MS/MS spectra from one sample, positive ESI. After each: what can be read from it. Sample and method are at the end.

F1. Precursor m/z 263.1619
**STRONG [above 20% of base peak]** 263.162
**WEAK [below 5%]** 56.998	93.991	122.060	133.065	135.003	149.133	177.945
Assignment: Composition C14H24NaO3+; not identified further. This ion alone may not settle the call. Retention time: 4.4 min.

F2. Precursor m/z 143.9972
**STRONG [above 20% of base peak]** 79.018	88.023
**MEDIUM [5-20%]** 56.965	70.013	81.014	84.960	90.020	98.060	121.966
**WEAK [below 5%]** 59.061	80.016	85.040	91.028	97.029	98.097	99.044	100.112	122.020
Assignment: Low-mass fragments fit 79.018 C5H3O+. No confident formula. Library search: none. Retention time: 4.5 min.

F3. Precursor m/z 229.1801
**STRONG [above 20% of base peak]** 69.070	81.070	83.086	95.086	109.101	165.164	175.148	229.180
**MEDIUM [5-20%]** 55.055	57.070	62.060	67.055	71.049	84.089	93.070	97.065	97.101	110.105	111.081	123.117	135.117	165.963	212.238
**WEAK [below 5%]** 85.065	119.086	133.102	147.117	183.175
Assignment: Likely formula C13H24O3 ([M+H]+, ion C13H25O3+). Retention time: 4.4 min.
Peak assignments: 55.055 C4H7+ (C9H18O3 lost); 57.070 C4H9+ (C9H16O3 lost); 67.055 C5H7+ (C8H18O3 lost); 69.070 C5H9+ (C8H16O3 lost); 71.049 C4H7O+ (C9H18O2 lost); 81.070 C6H9+ (C7H16O3 lost); 83.086 C6H11+ (C7H14O3 lost); 85.065 C5H9O+ (C8H16O2 lost); 93.070 C7H9+ (C6H16O3 lost); 95.086 C7H11+ (C6H14O3 lost); 97.065 C6H9O+ (C7H16O2 lost); 97.101 C7H13+ (C6H12O3 lost); 109.101 C8H13+ (C5H12O3 lost); 111.081 C7H11O+ (C6H14O2 lost); 123.117 C9H15+ (C4H10O3 lost); 133.102 C10H13+ (C3H12O3 lost); 135.117 C10H15+ (C3H10O3 lost); 147.117 C11H15+ (C2H10O3 lost); 165.164 C12H21+ (CH2O2 + H2O lost); 175.148 C13H19+ (3 H2O lost); 229.180 precursor
Structure candidates for C13H24O3 [M+H]+, most likely first: 12-keto tridecanoic acid, CC(=O)CCCCCCCCCCC(=O)O, p=15%; something else, p=85%

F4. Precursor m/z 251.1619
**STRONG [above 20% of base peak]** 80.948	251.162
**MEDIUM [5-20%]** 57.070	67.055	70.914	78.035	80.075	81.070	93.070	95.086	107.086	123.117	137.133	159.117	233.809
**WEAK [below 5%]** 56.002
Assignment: Composition C13H24NaO3+; not identified further. This ion alone may not settle the call. Retention time: 4.4 min.

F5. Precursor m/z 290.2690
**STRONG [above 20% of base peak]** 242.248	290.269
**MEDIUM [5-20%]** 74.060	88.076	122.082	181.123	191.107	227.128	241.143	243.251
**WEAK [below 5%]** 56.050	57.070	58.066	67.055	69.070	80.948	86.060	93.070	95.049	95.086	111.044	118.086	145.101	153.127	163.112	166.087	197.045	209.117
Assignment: Ion formula probably C16H36NO3+. Retention time: 4.5 min.
Peak assignments: 56.050 C3H6N+; 57.070 C4H9+; 58.066 C3H8N+; 74.060 C3H8NO+; 88.076 C4H10NO+; 95.049 C6H7O+ (C10H29NO2 lost); 95.086 C7H11+ (C9H25NO3 lost); 118.086 C5H12NO2+ (C11H24O lost); 122.082 C4H12NO3+ (C12H24 lost); 242.248 C15H32NO+ (CH4O2 lost); 290.269 precursor

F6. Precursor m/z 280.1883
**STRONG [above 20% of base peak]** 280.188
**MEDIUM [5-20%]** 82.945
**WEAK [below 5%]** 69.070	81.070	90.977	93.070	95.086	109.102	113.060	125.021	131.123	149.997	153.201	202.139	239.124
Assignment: Composition C14H27NNaO3+; not identified further. This ion alone may not settle the call. Retention time: 4.5 min.

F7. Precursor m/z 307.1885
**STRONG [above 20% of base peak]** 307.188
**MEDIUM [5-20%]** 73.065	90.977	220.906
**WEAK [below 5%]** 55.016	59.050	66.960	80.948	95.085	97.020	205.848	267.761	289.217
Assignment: Composition C16H28NaO4+; not identified further. This ion alone may not settle the call. Retention time: 4.5 min.

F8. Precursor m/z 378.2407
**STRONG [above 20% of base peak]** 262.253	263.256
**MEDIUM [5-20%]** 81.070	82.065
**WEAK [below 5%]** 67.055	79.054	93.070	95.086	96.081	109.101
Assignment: Composition C18H37NO5P+; not identified further. Much of the strong signal is not assigned to this ion. Retention time: 4.5 min.

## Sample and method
Sample origin: Mus musculus
MS platform: Q Exactive
Material: blood plasma
Time: 10 weeks
Data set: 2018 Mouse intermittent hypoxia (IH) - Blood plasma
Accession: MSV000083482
